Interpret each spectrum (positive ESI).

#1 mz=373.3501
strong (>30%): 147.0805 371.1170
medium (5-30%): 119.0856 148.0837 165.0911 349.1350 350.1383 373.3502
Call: Best ion formula, uncertain: C22H46NO3+. What was isolated is the M+1 isotope of that ion.

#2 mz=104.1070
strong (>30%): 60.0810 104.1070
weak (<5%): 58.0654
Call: Ion formula C5H14NO+; adduct and structure open. May be an in-source fragment.
Peak assignments: m/z 104.1070 C5H14NO+ precursor | m/z 60.0810 C3H10N+ | m/z 58.0654 C3H8N+

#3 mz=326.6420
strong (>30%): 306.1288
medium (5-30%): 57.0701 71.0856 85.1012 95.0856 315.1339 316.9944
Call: By mass alone: 95.0856 C7H11+, 85.1012 C6H13+, 71.0856 C5H11+, 57.0701 C4H9+.

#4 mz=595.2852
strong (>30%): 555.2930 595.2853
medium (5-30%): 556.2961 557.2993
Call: Probably LPI 16:0, C25H49O12P, as [M+Na]+. This scan alone may not settle the call.
Peak assignments: m/z 595.2853 C25H49NaO12P+ precursor | m/z 555.2930 C25H48O11P+

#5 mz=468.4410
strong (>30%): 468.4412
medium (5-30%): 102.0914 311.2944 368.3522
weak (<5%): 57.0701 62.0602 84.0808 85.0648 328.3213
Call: [M+H]+ of C29H57NO3; probably CCCCCCCCCCCCCCCCCC(=O)OCCN1C(C)(C)CC(O)CC1(C)C or a near isomer.
Possible structures for C29H57NO3 [M+H]+ (probability): CCCCCCCCCCCCCCCCCC(=O)OCCN1C(C)(C)CC(O)CC1(C)C: 72% | other: 28%
Peak assignments: m/z 468.4412 C29H58NO3+ precursor | m/z 368.3522 C23H46NO2+ | m/z 328.3213 C20H42NO2+ | m/z 311.2944 C20H39O2+ | m/z 102.0914 C5H12NO+ | m/z 85.0648 C5H9O+ | m/z 84.0808 C5H10N+ | m/z 62.0602 C2H8NO+ | m/z 57.0701 C4H9+

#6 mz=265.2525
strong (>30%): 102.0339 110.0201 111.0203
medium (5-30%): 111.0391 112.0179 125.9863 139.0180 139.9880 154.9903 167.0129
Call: Ion formula C18H33O+; adduct and structure open. This scan alone may not settle the call. Some main peaks are unassigned, so the spectrum may be mixed.

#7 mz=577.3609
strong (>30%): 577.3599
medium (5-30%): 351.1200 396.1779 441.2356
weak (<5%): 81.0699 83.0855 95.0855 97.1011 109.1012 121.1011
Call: Candidate ion formulas, none certain: C28H54N2O8P+ (100% of fragment height); C33H50N2NaO5+ (100% of fragment height). By mass alone: 121.1011 C9H13+, 109.1012 C8H13+, 97.1011 C7H13+, 95.0855 C7H11+, 83.0855 C6H11+, 81.0699 C6H9+.

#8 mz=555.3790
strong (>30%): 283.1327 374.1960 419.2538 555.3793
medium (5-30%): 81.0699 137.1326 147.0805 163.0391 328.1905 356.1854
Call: Candidate ion formulas, none certain: C33H51N2O5+ (100% of fragment height). Assuming C33H51N2O5+: main product ions: 419.2538 C23H35N2O5+, 374.1960 C21H28NO5+, 356.1854 C21H26NO4+, 328.1905 C20H26NO3+, 283.1327 C18H19O3+, 163.0391 C9H7O3+, 147.0805 C10H11O+, 137.1326 C10H17+, 81.0699 C6H9+.

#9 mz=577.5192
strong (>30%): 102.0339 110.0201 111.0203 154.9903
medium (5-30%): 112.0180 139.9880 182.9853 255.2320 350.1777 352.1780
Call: Ion formula C37H69O4+; adduct and structure open. This scan alone may not settle the call. Some main peaks are unassigned, so the spectrum may be mixed.

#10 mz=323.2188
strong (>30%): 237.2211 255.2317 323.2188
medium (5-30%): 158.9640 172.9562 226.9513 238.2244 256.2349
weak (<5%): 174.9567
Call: Best ion formula, uncertain: C17H32NaO4+. Another ion of the same compound would help confirm this.
Peak assignments: m/z 323.2188 C17H32NaO4+ precursor | m/z 255.2317 C16H31O2+ | m/z 237.2211 C16H29O+

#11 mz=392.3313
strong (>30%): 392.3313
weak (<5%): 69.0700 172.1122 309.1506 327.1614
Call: Likely formula C28H41N ([M+H]+, ion C28H42N+). This scan alone may not settle the call.
Possible structures for C28H41N [M+H]+ (probability): CC(C)C(C)C=CC(C)C1CCC2C3=C(CCC21C)C1(C)CCC(=N)C=C1C=C3 (in silico): 13% | other: 87%
Peak assignments: m/z 392.3313 C28H42N+ precursor | m/z 172.1122 C12H14N+ | m/z 69.0700 C5H9+

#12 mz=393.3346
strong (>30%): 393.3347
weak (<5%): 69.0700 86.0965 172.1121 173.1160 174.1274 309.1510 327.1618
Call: Likely formula C28H41N ([M+H]+, ion C28H42N+). What was isolated is the M+1 isotope of that ion.

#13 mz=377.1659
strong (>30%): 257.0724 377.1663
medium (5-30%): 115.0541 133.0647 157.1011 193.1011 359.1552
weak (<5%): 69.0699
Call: Best ion formula, uncertain: C24H26O2P+.
Peak assignments: m/z 377.1663 C24H26O2P+ precursor | m/z 257.0724 C15H14O2P+

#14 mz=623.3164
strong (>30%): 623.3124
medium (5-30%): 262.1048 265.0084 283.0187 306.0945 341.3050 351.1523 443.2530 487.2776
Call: Precursor loses C6H12O6 to 443.2530.

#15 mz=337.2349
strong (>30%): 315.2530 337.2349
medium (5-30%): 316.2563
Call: Ion formula C18H34NaO4+; adduct and structure open. Another ion of the same compound would help confirm this.

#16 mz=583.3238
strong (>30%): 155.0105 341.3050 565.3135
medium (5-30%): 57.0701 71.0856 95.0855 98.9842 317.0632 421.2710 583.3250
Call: Probably LPI 18:0, C27H53O12P, as [M+H-H2O]+.
Peak assignments: m/z 583.3250 C27H52O11P+ precursor | m/z 565.3135 C27H50O10P+ | m/z 421.2710 C21H42O6P+ | m/z 341.3050 C21H41O3+ | m/z 317.0632 C9H18O10P+ | m/z 155.0105 C3H8O5P+ | m/z 98.9842 H4O4P+ | m/z 95.0855 C7H11+ | m/z 71.0856 C5H11+ | m/z 57.0701 C4H9+

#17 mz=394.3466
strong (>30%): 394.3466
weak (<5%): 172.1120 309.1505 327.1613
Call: Best ion formula, uncertain: C28H44N+.

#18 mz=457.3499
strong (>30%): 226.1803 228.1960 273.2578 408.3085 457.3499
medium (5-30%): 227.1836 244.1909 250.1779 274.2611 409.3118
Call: No annotation.

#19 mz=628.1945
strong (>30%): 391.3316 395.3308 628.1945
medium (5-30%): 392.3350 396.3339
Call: Reads as siloxane background ion. This scan alone may not settle the call.

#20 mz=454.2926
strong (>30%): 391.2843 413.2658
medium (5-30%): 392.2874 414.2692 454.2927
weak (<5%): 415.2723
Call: Best ion formula, uncertain: C21H45NO7P+.
Peak assignments: m/z 454.2927 C21H45NO7P+ precursor | m/z 413.2658 C19H42O7P+

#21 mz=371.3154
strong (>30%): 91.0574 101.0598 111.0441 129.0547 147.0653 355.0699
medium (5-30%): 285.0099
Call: [M+H]+ of C22H42O4, probably Di(2-ethylhexyl) adipate, CCCCC(CC)COC(=O)CCCCC(=O)OCC(CC)CCCC. Likely class: Fatty Acyls.
Possible structures for C22H42O4 [M+H]+ (probability): Di(2-ethylhexyl) adipate, CCCCC(CC)COC(=O)CCCCC(=O)OCC(CC)CCCC: 73% | Dioctyl adipate, CCCCCCCCOC(=O)CCCCC(=O)OCCCCCCCC: 7% | other: 20%
Peak assignments: m/z 147.0653 C6H11O4+ | m/z 129.0547 C6H9O3+ | m/z 111.0441 C6H7O2+ | m/z 101.0598 C5H9O2+

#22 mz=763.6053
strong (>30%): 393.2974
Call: [2M+Na]+ of C22H42O4, probably Di(2-ethylhexyl) adipate, CCCCC(CC)COC(=O)CCCCC(=O)OCC(CC)CCCC. Likely class: Fatty Acyls. Another ion of the same compound would help confirm this.
Peak assignments: m/z 393.2974 C22H42NaO4+

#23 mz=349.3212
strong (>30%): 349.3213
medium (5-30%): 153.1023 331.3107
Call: Ion formula C22H41N2O+; adduct and structure open.
Peak assignments: m/z 349.3213 C22H41N2O+ precursor | m/z 331.3107 C22H39N2+ | m/z 153.1023 C8H13N2O+

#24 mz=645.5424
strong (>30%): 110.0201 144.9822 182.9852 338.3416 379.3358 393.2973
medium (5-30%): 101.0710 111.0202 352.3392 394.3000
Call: By mass alone: 101.0710 C4H9N2O+.

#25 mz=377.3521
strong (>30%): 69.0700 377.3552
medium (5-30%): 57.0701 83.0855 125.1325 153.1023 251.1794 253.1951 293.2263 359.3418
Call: Precursor loses H2O to 359.3418. By mass alone: 153.1023 C8H13N2O+, 125.1325 C9H17+, 83.0855 C6H11+, 69.0700 C5H9+, 57.0701 C4H9+.

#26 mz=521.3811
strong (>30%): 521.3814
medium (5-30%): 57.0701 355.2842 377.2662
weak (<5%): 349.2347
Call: Likely formula C29H54O6 ([M+Na]+, ion C29H54NaO6+).
Peak assignments: m/z 521.3814 C29H54NaO6+ precursor | m/z 377.2662 C21H38NaO4+ | m/z 355.2842 C21H39O4+ | m/z 349.2347 C19H34NaO4+ | m/z 57.0701 C4H9+

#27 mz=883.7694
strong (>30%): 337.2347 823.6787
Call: Best ion formula, uncertain: C55H104NaO6+. This scan alone may not settle the call.

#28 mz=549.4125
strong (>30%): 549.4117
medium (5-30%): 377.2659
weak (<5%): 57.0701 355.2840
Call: Best ion formula, uncertain: C31H58NaO6+.
Peak assignments: m/z 549.4117 C31H58NaO6+ precursor | m/z 377.2659 C21H38NaO4+ | m/z 355.2840 C21H39O4+ | m/z 57.0701 C4H9+

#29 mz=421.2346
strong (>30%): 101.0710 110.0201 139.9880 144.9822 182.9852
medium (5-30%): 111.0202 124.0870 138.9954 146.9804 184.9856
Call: By mass alone: 124.0870 C6H10N3+, 101.0710 C4H9N2O+.

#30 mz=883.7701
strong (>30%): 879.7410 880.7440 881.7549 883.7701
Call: Best ion formula, uncertain: C55H104NaO6+. This scan alone may not settle the call.
